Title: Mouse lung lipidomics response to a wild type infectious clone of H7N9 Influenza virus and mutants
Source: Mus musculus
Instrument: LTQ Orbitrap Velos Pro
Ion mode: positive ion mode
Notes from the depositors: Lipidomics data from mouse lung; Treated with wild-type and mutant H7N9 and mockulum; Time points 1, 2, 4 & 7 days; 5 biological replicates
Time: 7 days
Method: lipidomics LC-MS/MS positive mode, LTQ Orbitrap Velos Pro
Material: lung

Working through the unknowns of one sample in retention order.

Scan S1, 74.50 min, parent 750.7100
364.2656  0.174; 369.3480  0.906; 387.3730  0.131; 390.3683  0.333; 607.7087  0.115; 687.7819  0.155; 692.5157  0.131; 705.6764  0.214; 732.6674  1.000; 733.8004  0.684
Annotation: Ion formula probably C51H92NO2+. Much of the strong signal is not assigned to this ion.

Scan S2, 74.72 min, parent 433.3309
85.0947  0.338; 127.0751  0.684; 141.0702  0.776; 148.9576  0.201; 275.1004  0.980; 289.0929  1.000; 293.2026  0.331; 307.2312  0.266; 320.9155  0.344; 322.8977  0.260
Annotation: Fragments with one fitting formula: 141.0702 C11H9+, 127.0751 C7H11O2+. Formula: undetermined. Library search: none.

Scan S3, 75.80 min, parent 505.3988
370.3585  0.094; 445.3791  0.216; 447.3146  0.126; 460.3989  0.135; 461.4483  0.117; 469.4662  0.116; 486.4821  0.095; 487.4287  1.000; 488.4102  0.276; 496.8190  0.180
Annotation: The ion is C30H53N2O4+. This scan alone may not settle the call. Much of the strong signal is not assigned to this ion.

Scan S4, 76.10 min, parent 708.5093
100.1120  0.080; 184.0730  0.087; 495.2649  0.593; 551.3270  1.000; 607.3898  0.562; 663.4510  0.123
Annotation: Losses from the precursor: C2H7N to 663.4510. Fragments with one fitting formula: 100.1120 C6H14N+. Tentative formulas, best first: C44H71NO4P+, score 0.11. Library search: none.

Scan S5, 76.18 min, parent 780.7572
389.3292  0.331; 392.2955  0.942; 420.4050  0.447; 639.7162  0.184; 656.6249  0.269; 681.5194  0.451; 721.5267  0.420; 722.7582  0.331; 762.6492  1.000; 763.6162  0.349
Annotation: Ion formula probably C53H98NO2+.

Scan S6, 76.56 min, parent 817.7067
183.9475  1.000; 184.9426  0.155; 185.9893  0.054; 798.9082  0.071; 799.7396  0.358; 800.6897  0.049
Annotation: Ion formula probably C47H96N2O6P+. What was isolated is the M+2 isotope of that ion.

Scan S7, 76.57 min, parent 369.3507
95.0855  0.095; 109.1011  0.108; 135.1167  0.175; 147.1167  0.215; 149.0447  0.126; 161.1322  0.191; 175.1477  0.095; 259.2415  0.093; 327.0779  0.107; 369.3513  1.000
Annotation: Fragments with one fitting formula: 161.1322 C12H17+, 147.1167 C11H15+, 135.1167 C10H15+, 109.1011 C8H13+, 95.0855 C7H11+. Formula: undetermined. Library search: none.

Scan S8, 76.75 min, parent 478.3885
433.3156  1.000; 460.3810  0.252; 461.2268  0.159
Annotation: Ion formula probably C29H52NO4+. Another ion of the same compound would help confirm this.

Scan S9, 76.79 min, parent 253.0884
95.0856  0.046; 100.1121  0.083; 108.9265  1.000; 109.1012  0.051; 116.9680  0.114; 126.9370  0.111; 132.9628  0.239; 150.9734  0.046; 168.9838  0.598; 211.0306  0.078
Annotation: Fragments with one fitting formula: 109.1012 C8H13+. Formula: undetermined. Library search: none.

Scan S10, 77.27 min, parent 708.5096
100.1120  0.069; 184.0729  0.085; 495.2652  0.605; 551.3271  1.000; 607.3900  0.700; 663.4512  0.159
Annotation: Losses from the precursor: C2H7N to 663.4512. Fragments with one fitting formula: 100.1120 C6H14N+. Formula: undetermined. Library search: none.

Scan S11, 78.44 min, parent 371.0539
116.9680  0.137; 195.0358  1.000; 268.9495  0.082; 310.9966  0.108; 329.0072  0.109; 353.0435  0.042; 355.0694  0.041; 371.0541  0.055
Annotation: Reads as metal adduct ion. This scan alone may not settle the call. (p = 0.76)

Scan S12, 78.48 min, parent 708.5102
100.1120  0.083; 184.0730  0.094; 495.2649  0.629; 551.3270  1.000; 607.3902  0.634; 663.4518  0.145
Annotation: Losses from the precursor: C2H7N to 663.4518. Fragments with one fitting formula: 100.1120 C6H14N+. Formula: undetermined. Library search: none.

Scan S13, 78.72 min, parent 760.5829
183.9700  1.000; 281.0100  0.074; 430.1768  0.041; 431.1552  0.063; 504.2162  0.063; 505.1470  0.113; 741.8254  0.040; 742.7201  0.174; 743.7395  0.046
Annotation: Ion formula probably C42H83NO8P+. Much of the strong signal is not assigned to this ion.

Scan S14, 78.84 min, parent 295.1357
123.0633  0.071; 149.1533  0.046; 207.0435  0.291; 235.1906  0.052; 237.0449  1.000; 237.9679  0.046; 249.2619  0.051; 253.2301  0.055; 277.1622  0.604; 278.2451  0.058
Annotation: Reads as siloxane background ion. This scan alone may not settle the call. (p = 0.93)

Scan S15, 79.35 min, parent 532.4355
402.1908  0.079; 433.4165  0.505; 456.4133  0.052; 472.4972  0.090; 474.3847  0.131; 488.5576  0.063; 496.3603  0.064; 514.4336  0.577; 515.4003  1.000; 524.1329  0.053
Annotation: Ion formula probably C33H58NO4+.
